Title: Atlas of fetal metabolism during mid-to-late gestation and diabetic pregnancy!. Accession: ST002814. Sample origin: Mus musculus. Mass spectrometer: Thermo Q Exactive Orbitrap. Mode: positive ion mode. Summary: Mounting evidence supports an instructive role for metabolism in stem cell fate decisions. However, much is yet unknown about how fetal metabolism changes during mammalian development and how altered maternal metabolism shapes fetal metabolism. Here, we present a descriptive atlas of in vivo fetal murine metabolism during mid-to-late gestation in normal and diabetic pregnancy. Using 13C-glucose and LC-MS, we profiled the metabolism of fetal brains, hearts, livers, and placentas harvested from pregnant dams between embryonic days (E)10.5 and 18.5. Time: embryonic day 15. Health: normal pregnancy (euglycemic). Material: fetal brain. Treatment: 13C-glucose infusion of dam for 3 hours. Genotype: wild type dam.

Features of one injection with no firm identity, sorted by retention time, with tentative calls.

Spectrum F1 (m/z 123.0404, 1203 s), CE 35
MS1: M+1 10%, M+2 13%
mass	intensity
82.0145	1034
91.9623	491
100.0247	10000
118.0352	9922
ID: Reads as magnesium adduct ion (MgC4H7N2O+). (p = 0.89)

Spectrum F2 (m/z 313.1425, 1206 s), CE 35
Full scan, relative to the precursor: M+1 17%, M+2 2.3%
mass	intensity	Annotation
91.0547	10000	C7H7+
149.0233	4255	C8H5O3+
158.0148	494
176.0261	702
193.1338	529
ID: [M+H]+ of C19H20O4; probably Benzyl butyl phthalate, CCCCOC(=O)c1ccccc1C(=O)OCc1ccccc1 or a near isomer. Likely class: Benzene and substituted derivatives. (p = 0.85).
Possible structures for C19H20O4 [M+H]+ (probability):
- Benzyl butyl phthalate, CCCCOC(=O)c1ccccc1C(=O)OCc1ccccc1, p=0.85
- other, p=0.15

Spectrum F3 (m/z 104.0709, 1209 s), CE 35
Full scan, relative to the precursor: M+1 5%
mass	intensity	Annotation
57.0343	1738	C3H5O+ loss of CH5NO
58.0660	2426	C3H8N+ loss of CH2O2
76.0298	644
83.9651	760
86.0606	9990	C4H8NO+ loss of H2O
104.0711	10000	precursor
ID: Tentatively 3-aminoisobutanoic acid, CC(CN)C(=O)O (C4H9NO2, [M+H]+). (p = 0.62).
Possible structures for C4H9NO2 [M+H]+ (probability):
- 3-aminoisobutanoic acid, CC(CN)C(=O)O, p=0.62
- other, p=0.38

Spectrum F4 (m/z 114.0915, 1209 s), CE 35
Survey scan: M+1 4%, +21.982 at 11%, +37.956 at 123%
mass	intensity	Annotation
54.2719	1616
70.0659	10000	C4H8N+ loss of C2H4O
88.0766	4958	C4H10NO+ loss of C2H2
95.3243	1997
96.7201	2094
98.3927	1875
ID: Ion C6H12NO+, likely [M+H]+ of C6H11NO; structure open. (p = 0.86).
Possible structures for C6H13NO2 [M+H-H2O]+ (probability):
- 4-(2-Hydroxyethyl)morpholine, OCCN1CCOCC1, p=0.16
- other, p=0.84

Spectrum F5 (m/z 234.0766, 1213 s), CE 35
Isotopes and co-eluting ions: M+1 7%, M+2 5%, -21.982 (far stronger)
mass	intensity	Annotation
112.0738	1738	C4H11NNaO+
144.9931	10000	C3H6NaO3S+ loss of C4H11NO
155.0709	1328
163.0036	933	C3H8NaO4S+ loss of C4H9N
173.0815	1481
217.1073	1098
234.0752	3181	precursor
ID: Tentatively C[N+](C)(CCO)CCCS(=O)(=O)[O-] (C7H17NO4S, [M+Na]+). Likely class: Organic sulfonic acids and derivatives. (p = 0.59).
Possible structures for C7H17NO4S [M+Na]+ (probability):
- C[N+](C)(CCO)CCCS(=O)(=O)[O-], p=0.59
- other, p=0.41

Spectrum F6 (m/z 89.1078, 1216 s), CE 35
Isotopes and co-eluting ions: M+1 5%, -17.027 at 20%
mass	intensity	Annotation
72.0814	10000	C4H10N+ loss of NH3
ID: [M+H]+ of C4H12N2, probably Putrescine, NCCCCN. Likely class: Organonitrogen compounds. (p = 0.90).
Possible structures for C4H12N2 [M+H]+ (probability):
- Putrescine, NCCCCN, p=0.90
- other, p=0.10

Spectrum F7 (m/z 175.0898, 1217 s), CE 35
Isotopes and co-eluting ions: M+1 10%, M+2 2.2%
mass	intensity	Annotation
88.0220	8062	C3H6NS+ loss of C4H9NO
130.0322	10000	C5H8NOS+ loss of C2H7N
158.0809	522
171.0323	585
ID: Ion C7H15N2OS+, likely [M+H]+ of C7H14N2OS; structure open. This scan alone may not settle the call. (p = 0.84).
Possible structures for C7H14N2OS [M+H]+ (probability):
- N,N-dimethylmorpholine-4-carbothioamide, CN(C)C(=S)N1CCOCC1, p=0.27
- 1,1,3-trimethyl-3-(2-oxopropyl)thiourea, CC(=O)CN(C)C(=S)N(C)C, p=0.05
- other, p=0.68

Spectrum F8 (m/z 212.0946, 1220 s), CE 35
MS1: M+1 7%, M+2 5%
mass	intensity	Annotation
58.0661	52	C3H8N+
72.0814	208	C4H10N+
90.0918	656	C4H12NO+
123.0112	545	C3H7O3S+ loss of C4H11NO
168.0688	303	C5H14NO3S+ loss of C2H4O
212.0949	10000	precursor
ID: The ion is C7H18NO4S+. Likely class: Organic sulfonic acids and derivatives. (p = 1.00).
Possible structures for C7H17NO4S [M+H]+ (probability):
- C[N+](C)(CCO)CCCS(=O)(=O)[O-], p=0.30
- other, p=0.70

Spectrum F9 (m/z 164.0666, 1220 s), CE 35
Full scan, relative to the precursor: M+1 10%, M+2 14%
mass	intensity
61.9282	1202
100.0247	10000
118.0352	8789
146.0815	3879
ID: Reads as magnesium adduct ion (MgC6H10N3O+). (p = 0.65)

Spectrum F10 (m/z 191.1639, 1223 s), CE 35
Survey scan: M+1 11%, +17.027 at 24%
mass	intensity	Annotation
57.0707	1655	C4H9+
59.0499	10000	C3H7O+
61.7007	931
69.6628	1041
86.0993	962
114.7852	1124
ID: Ion C10H23O3+, likely [M+H]+ of C10H22O3; structure open. Likely class: Organooxygen compounds. (p = 0.97)

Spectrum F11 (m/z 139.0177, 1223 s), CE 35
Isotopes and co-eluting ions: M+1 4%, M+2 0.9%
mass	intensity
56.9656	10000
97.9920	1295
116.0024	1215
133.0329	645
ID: Reads as calcium adduct ion (CaC4H7N2O+). This scan alone may not settle the call. (p = 0.90)

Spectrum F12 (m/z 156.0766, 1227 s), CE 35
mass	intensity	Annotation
50.8388	2046
54.2105	2463
54.3207	1947
95.0613	5322	C5H7N2+ loss of CH3NO2
110.0719	10000	C5H8N3+ loss of CH2O2
130.2808	2625
156.0772	3728	precursor
ID: [M+H]+ of C6H9N3O2; probably histidine, NC(Cc1c[nH]cn1)C(=O)O or a near isomer. Likely class: Carboxylic acids and derivatives. (p = 0.77) The spectrum may be mixed.
Possible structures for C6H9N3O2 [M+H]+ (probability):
- histidine, NC(Cc1c[nH]cn1)C(=O)O, p=0.37
- NC(Cc1cn2n1C2)C(=O)O, p=0.03
- 2-amino-3-(4H-pyrazol-3-yl)propanoic acid, NC(CC1=NN=CC1)C(=O)O, p=0.03
- other, p=0.57

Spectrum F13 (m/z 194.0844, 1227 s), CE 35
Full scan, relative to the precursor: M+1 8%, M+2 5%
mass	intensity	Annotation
61.8862	253
71.0736	544
72.0814	5327	C4H10N+
87.0447	1394	C4H7O2+
123.0112	3184	C3H7O3S+ loss of C4H9N
135.0442	656
141.0216	436
147.0805	1251
194.0847	10000	precursor
ID: Ion C7H16NO3S+, likely [M+H-H2O]+ of C7H17NO4S; structure open. This scan alone may not settle the call. (p = 0.71).
Possible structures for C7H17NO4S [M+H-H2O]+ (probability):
- 3-[2-hydroxypropyl(methyl)amino]propane-1-sulfonic acid, CC(O)CN(C)CCCS(=O)(=O)O, p=0.32
- other, p=0.68

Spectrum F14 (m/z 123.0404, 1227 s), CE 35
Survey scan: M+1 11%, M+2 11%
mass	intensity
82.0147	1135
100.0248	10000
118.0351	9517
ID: Reads as magnesium adduct ion (MgC4H7N2O+). (p = 0.89)

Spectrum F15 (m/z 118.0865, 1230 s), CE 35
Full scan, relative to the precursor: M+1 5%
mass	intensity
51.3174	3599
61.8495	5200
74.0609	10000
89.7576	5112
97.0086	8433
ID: The ion is C5H12NO2+. This scan alone may not settle the call. Much of the strong signal is not assigned to this ion.

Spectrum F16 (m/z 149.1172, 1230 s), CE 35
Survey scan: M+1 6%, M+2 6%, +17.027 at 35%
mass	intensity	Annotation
59.0500	2000	C3H7O+ loss of C4H10O2
73.0655	10000	C4H9O+ loss of C3H8O2
91.2878	467
97.4318	410
ID: Ion C7H17O3+, likely [M+H]+ of C7H16O3; structure open. (p = 0.98).
Possible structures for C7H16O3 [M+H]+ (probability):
- 1-(1-methoxypropan-2-yloxy)propan-2-ol, COCC(C)OCC(C)O, p=0.21
- 2-(2-methoxypropoxy)propan-1-ol, COC(C)COC(C)CO, p=0.03
- other, p=0.76
